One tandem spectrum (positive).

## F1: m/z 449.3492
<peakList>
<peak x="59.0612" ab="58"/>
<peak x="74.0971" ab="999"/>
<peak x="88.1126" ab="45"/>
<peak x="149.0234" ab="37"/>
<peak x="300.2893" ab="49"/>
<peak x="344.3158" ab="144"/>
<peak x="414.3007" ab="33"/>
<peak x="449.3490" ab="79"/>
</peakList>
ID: Formula candidates: C25H45N4O3+ (score 0.15, explains 84%). Fragments with one fitting formula: 74.0971 C4H12N+, 59.0612 C2H7N2+. It comes off at 0.9 min.

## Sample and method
Source: Homo sapiens
Material: plasma
Extract: chloroform/methanol (2:1)
Dataset: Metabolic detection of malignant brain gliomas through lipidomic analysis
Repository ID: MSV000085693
